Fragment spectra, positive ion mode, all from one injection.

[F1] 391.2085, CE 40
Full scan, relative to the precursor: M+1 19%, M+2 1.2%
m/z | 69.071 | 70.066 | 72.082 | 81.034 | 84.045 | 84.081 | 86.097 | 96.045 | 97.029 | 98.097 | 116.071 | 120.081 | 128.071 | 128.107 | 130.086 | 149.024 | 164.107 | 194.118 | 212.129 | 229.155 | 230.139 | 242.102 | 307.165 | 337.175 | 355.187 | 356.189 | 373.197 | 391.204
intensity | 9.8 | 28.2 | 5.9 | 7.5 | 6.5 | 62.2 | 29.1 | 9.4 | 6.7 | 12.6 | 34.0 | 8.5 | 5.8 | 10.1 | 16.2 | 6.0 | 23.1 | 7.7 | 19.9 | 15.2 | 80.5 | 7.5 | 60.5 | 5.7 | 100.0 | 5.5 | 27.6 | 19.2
ion | C5H9+ | C4H8N+ | C4H10N+ | C5H5O+ | C4H6NO+ | C5H10N+ | C5H12N+ | C5H6NO+ | C5H5O2+ | C6H12N+ | C5H10NO2+ | C8H10N+ | C6H10NO2+ | C7H14NO+ | C6H12NO2+ | C8H5O3+ | C10H14NO+ | C11H16NO2+ loss of C6H15NO6 | C11H18NO3+ loss of C6H13NO5 | C11H21N2O3+ loss of C6H10O5 | C11H20NO4+ loss of C6H11NO4 | - | C16H23N2O4+ loss of CH8O4 | - | C17H27N2O6+ loss of 2 H2O | - | C17H29N2O7+ loss of H2O | C17H31N2O8+ (precursor)
Which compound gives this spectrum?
C17H31N2O8+; most likely C17H30N2O8 as [M+H]+. No structure assigned. Likely class: Carboxylic acids and derivatives. This scan alone may not settle the call. Observed at 2.3 min.
Chance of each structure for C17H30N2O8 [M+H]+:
- CC(C)CC(NCC(=O)C(O)C(O)C(O)CO)C(=O)N1CCCC1C(=O)O (in silico): 0.13
- not listed: 0.87

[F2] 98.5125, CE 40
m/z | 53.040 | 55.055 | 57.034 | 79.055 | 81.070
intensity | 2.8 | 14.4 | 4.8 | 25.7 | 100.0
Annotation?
No confident formula. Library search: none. The spectrum may be mixed. Observed at 2.5 min.

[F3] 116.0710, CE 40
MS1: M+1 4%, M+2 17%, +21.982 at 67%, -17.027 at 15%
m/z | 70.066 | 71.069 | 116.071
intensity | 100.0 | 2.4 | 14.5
ion | C4H8N+ loss of CH2O2 | - | C5H10NO2+ (precursor)
What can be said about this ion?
Tentatively Proline, O=C(O)C1CCCN1 or a related isomer (C5H9NO2, [M+H]+). Observed at 2.3 min.
Chance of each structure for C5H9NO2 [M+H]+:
- Proline, O=C(O)C1CCCN1: 0.34
- not listed: 0.66

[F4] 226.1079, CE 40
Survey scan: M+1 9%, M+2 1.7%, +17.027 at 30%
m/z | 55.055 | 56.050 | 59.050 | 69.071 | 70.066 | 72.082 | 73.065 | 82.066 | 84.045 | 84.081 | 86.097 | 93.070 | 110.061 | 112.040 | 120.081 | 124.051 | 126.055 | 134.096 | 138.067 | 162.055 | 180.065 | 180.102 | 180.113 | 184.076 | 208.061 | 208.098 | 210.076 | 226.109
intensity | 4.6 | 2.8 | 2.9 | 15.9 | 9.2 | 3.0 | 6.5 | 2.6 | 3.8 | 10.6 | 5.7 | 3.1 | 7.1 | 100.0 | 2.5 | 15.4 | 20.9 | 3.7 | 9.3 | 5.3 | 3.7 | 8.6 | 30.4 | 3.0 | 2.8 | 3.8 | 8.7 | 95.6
ion | C4H7+ loss of C7H9NO4 | - | - | C5H9+ loss of C6H7NO4 | C4H8N+ loss of C7H8O4 | - | C4H9O+ loss of C7H7NO3 | - | - | C5H10N+ loss of C6H6O4 | C5H12N+ loss of C6H4O4 | - | C6H8NO+ loss of C5H8O3 | C5H6NO2+ loss of C6H10O2 | - | - | C6H8NO2+ loss of C5H8O2 | - | - | C9H8NO2+ loss of C2H8O2 | - | - | - | - | - | - | C10H12NO4+ loss of CH4 | C11H16NO4+ (precursor)
What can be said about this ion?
Tentative composition C11H16NO4+. Observed at 2.5 min.

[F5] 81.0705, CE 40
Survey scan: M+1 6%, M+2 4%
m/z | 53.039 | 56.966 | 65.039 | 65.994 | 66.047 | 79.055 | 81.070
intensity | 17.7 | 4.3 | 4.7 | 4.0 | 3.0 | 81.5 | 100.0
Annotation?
Ion formula C6H9+; adduct and structure open. Observed at 2.6 min.

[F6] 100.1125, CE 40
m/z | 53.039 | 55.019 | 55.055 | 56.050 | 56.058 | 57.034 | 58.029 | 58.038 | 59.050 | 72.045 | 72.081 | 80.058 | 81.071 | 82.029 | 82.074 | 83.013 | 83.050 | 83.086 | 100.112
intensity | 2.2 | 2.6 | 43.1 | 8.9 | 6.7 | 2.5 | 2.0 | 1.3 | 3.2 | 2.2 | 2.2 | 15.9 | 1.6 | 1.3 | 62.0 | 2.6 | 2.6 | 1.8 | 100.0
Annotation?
Tentative composition C6H14N+. This spectrum alone may not be enough to confirm it. The spectrum may be mixed. Observed at 2.5 min.

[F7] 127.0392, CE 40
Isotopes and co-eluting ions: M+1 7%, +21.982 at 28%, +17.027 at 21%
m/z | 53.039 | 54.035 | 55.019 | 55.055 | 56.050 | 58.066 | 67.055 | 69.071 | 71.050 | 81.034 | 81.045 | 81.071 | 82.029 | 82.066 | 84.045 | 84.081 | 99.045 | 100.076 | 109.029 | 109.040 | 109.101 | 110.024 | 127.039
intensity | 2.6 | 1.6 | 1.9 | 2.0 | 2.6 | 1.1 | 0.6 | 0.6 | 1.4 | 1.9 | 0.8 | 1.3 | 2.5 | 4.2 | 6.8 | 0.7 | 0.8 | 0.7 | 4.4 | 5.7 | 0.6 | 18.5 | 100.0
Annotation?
Ion formula C6H7O3+; adduct and structure open. Observed at 2.4 min.

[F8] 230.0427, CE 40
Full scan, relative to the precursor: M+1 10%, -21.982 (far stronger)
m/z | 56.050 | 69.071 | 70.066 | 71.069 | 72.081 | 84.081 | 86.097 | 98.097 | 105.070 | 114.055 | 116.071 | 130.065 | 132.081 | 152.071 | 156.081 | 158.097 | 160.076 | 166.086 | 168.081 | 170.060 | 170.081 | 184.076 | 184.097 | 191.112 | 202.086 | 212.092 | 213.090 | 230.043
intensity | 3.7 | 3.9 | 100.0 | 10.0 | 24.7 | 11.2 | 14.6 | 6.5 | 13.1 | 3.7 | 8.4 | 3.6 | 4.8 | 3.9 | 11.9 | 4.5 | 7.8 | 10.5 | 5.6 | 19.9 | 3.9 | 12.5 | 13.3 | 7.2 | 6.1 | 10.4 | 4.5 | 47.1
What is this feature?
Ion formula C10H9NNaO4+; adduct and structure open. This ion alone may not settle the call. Observed at 2.5 min.

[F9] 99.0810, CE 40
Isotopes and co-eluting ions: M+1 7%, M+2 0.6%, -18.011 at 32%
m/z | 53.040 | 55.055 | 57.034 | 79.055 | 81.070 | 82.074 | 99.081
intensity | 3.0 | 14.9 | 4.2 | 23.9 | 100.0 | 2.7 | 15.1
ion | - | C4H7+ loss of C2H4O | C3H5O+ loss of C3H6 | - | C6H9+ loss of H2O | - | C6H11O+ (precursor)
Which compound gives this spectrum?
C6H11O+; most likely C6H10O as [M+H]+. No structure assigned. Observed at 2.3 min.
Chance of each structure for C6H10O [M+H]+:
- Cyclohexanone, O=C1CCCCC1: 0.18
- 3-methylcyclopentanone, CC1CCC(=O)C1: 0.08
- 4-hexen-3-one, CC=CC(=O)CC: 0.07
- not listed: 0.67

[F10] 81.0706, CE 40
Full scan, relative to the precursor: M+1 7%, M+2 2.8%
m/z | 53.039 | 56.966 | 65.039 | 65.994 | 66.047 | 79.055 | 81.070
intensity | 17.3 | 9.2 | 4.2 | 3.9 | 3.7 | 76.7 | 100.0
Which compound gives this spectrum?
Precursor loses C2H4 to 53.039. Small ions: 79.055 C6H7+, 65.039 C5H5+, 53.039 C4H5+. No confident formula. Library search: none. Observed at 2.3 min.

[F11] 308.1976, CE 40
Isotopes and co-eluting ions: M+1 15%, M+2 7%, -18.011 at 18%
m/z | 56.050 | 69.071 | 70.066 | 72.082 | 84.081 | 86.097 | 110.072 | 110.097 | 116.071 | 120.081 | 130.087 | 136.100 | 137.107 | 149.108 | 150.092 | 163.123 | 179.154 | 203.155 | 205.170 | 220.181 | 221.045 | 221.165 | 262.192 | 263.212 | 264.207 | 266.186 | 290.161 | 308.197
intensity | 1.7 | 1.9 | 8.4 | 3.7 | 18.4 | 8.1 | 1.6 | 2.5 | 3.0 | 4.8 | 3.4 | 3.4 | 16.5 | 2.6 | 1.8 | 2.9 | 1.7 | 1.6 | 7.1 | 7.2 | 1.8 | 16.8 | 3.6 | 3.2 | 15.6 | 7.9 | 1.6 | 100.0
ion | C3H6N+ | C5H9+ | C4H8N+ | C4H10N+ | C5H10N+ | C5H12N+ | C5H8N3+ loss of C11H18O3 | C7H12N+ loss of C9H14N2O3 | C5H10NO2+ loss of C11H16N2O | C8H10N+ loss of C8H16N2O3 | C6H12NO2+ loss of C10H14N2O | C8H12N2+• | C8H13N2+ loss of C8H13NO3 | C9H13N2+ loss of C7H13NO3 | C9H12NO+ loss of C7H14N2O2 | - | C11H19N2+ loss of C5H7NO3 | C13H19N2+ loss of C3H7NO3 | C13H21N2+ loss of C3H5NO3 | C13H22N3+ loss of C3H4O3 | - | C13H21N2O+ loss of C3H5NO2 | C15H24N3O+ loss of CH2O2 | - | - | C14H24N3O2+ loss of C2H2O | - | C16H26N3O3+ (precursor)
Identity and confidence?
Tentative composition C16H26N3O3+. Observed at 2.3 min.

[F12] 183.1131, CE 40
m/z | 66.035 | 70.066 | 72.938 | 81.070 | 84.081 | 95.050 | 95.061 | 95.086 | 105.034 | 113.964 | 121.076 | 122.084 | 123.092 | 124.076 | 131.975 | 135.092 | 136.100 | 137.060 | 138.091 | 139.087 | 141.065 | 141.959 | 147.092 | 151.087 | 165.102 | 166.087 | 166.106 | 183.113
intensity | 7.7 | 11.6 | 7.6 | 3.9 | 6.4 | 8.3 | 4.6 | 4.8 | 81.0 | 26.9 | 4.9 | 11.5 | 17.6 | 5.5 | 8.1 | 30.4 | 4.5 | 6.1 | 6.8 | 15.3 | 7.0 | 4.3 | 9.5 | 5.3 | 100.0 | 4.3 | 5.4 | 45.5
ion | C4H4N+ loss of C5H11NO2 | C4H8N+ loss of C5H7NO2 | - | - | C5H10N+ loss of C4H5NO2 | C6H7O+ loss of C3H8N2O | C5H7N2+ loss of C4H8O2 | C7H11+ loss of C2H4N2O2 | C7H5O+ loss of C2H10N2O | - | C7H9N2+ loss of C2H6O2 | C7H10N2+• | C7H11N2+ loss of C2H4O2 | C7H10NO+ loss of C2H5NO | - | C8H11N2+ loss of CH4O2 | - | C8H9O2+ loss of CH6N2 | C8H12NO+ loss of CH3NO | C7H11N2O+ loss of C2H4O | - | - | C9H11N2+ loss of 2 H2O | C8H11N2O+ loss of CH4O | C9H13N2O+ loss of H2O | C9H12NO2+ loss of NH3 | - | C9H15N2O2+ (precursor)
What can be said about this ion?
Tentative composition C9H15N2O2+. This scan alone may not settle the call. The spectrum may be mixed. Observed at 2.4 min.

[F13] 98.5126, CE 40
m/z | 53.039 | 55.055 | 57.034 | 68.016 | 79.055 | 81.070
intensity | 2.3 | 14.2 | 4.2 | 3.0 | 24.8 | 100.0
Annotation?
No confident formula. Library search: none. The spectrum may be mixed. Observed at 2.3 min.

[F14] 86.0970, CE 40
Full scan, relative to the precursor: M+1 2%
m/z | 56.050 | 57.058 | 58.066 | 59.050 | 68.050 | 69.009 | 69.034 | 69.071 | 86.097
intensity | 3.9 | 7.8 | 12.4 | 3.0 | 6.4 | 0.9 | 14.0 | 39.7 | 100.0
ion | C3H6N+ loss of C2H6 | - | C3H8N+ loss of C2H4 | - | - | - | - | C5H9+ loss of NH3 | C5H12N+ (precursor)
Annotation?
C5H12N+; most likely C5H11N as [M+H]+. No structure assigned. Observed at 2.3 min.
Chance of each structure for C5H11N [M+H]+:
- pentan-2-imine, CCCC(C)=N: 0.15
- Piperidine, C1CCNCC1: 0.10
- not listed: 0.75

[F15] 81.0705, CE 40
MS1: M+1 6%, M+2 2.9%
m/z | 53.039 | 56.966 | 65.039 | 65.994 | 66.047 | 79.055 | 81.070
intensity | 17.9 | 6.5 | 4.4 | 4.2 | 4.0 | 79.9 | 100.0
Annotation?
Precursor loses C2H4 to 53.039. Small ions: 79.055 C6H7+, 65.039 C5H5+, 53.039 C4H5+. No confident formula. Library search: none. Observed at 2.4 min.

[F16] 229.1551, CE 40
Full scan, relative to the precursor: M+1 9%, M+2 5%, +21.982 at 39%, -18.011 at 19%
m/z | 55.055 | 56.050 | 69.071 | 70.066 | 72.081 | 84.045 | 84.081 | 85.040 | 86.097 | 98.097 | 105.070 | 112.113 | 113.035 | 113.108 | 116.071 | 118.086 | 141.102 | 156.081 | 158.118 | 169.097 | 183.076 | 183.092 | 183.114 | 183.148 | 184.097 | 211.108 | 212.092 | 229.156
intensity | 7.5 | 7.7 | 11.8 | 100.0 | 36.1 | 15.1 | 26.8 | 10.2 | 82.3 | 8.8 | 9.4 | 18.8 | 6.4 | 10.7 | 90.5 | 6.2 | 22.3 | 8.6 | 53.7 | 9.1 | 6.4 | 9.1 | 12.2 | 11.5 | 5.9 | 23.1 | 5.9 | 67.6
ion | C4H7+ loss of C7H14N2O3 | C3H6N+ loss of C8H15NO3 | C5H9+ loss of C6H12N2O3 | C4H8N+ loss of C7H13NO3 | C4H10N+ loss of C7H11NO3 | C4H6NO+ loss of C7H15NO2 | C5H10N+ loss of C6H11NO3 | C3H5N2O+ loss of C8H16O2 | C5H12N+ loss of C6H9NO3 | C6H12N+ loss of C5H9NO3 | C8H9+ loss of C3H12N2O3 | C7H14N+ loss of C4H7NO3 | C4H5N2O2+ loss of C7H16O | C6H13N2+ loss of C5H8O3 | C5H10NO2+ loss of C6H11NO | C5H12NO2+ loss of C6H9NO | C7H13N2O+ loss of C4H8O2 | - | C8H16NO2+ loss of C3H5NO | C8H13N2O2+ loss of C3H8O | - | - | C9H15N2O2+ loss of C2H6O | - | C9H14NO3+ loss of C2H7N | - | - | C11H21N2O3+ (precursor)
Best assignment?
C11H21N2O3+; most likely C11H20N2O3 as [M+H]+. No structure assigned. Observed at 2.4 min.

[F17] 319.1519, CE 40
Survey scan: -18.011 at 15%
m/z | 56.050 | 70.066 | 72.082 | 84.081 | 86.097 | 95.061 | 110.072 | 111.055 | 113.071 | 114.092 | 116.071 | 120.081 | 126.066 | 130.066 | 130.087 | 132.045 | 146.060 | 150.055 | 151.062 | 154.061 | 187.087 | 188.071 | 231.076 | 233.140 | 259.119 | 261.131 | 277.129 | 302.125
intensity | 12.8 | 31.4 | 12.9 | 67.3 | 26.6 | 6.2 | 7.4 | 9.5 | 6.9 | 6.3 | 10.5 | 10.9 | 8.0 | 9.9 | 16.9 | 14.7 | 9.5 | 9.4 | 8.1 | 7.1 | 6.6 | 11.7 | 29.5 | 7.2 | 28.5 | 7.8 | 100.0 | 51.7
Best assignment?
Small ions: 154.061 C6H8N3O2+, 130.066 C9H8N+, 126.066 C5H8N3O+, 120.081 C8H10N+, 116.071 C5H10NO2+, 114.092 C6H12NO+, 113.071 C5H9N2O+, 111.055 C5H7N2O+, 110.072 C5H8N3+, 95.061 C5H7N2+, 86.097 C5H12N+, 84.081 C5H10N+, 72.082 C4H10N+, 70.066 C4H8N+, 56.050 C3H6N+. Tentative formulas, best first: C14H27N2O2S2+ (score 0.19, explains 93%). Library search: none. Observed at 2.4 min.

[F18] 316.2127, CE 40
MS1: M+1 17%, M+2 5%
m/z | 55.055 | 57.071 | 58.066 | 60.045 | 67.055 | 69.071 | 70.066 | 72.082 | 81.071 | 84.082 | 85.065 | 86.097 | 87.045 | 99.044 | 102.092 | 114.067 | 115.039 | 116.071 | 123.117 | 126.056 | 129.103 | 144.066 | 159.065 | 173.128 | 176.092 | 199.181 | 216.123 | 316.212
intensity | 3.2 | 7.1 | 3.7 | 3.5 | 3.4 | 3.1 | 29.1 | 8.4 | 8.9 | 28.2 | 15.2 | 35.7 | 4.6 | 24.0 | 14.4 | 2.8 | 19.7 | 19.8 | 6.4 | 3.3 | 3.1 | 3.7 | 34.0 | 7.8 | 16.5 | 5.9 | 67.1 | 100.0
ion | C4H7+ | C4H9+ | C3H8N+ | C2H6NO+ | C5H7+ | C5H9+ | C4H8N+ | C4H10N+ | C6H9+ | C5H10N+ | C5H9O+ | C5H12N+ | C4H7O2+ | C5H7O2+ | C5H12NO+ | - | C5H7O3+ | C5H10NO2+ | C9H15+ loss of C7H15NO5 | C6H8NO2+ loss of C10H22O3 | - | C6H10NO3+ loss of C10H20O2 | C7H11O4+ loss of C9H19NO | - | C7H14NO4+ loss of C9H16O | - | C10H18NO4+ loss of C6H12O | C16H30NO5+ (precursor)
Annotation?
[M+H]+ of C16H29NO5; best candidate, uncertain: COC(=O)CCC(=O)OCCN1C(C)(C)CC(O)CC1(C)C. Observed at 2.3 min.
Chance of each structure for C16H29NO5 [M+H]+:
- COC(=O)CCC(=O)OCCN1C(C)(C)CC(O)CC1(C)C: 0.54
- C=C(CC(=O)OC)OOCCN1C(C)(C)CC(O)CC1(C)C: 0.04
- not listed: 0.42

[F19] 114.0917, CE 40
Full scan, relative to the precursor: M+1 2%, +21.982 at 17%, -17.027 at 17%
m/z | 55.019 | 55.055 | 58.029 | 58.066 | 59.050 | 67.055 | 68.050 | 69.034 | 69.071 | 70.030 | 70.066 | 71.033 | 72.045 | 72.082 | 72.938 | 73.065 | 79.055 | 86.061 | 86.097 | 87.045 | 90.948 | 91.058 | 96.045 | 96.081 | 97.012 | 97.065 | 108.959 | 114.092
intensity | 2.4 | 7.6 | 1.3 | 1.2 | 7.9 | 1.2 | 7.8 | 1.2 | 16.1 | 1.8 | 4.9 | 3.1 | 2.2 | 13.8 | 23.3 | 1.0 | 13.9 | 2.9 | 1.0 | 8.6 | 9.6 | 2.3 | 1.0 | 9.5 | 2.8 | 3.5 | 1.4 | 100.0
ion | C3H3O+ loss of C3H9N | C4H7+ loss of C2H5NO | C2H4NO+ loss of C4H8 | C3H8N+ loss of C3H4O | C3H7O+ loss of C3H5N | C5H7+ loss of CH5NO | C4H6N+ loss of C2H6O | C4H5O+ loss of C2H7N | C5H9+ loss of CH3NO | C3H4NO+ loss of C3H8 | C4H8N+ loss of C2H4O | - | C3H6NO+ loss of C3H6 | C4H10N+ loss of C2H2O | - | C4H9O+ loss of C2H3N | C6H7+ loss of H2O + NH3 | C4H8NO+ loss of C2H4 | C5H12N+ loss of CO | - | - | - | - | C6H10N+ loss of H2O | - | C6H9O+ loss of NH3 | - | C6H12NO+ (precursor)
Annotation?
[M+H]+ of C6H11NO; best candidate, uncertain: Caprolactam, OC1=NCCCCC1. Observed at 2.4 min.
Chance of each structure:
- Caprolactam, OC1=NCCCCC1 as [M+H]+: 0.66
- Aminocaproic acid, NCCCCCC(=O)O as [M+H-H2O]+: 0.04
- not listed: 0.30

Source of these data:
Species: Mus musculus
Instrument: ABI Sciex 5600 TripleTOF
Study design: Ovariectomized mice were given irisin or saline, with sham-operated mice as controls, to test effects on bone repair and gut protection. Fecal metabolomics was run on mice.
Treatment: ovariectomy plus saline injection
Material: Feces
Sample metadata: chromatography: Reversed phase; ACQUITY UPLC BEH C18 (100 x 2.1mm,1.7um); sample source: feces
Data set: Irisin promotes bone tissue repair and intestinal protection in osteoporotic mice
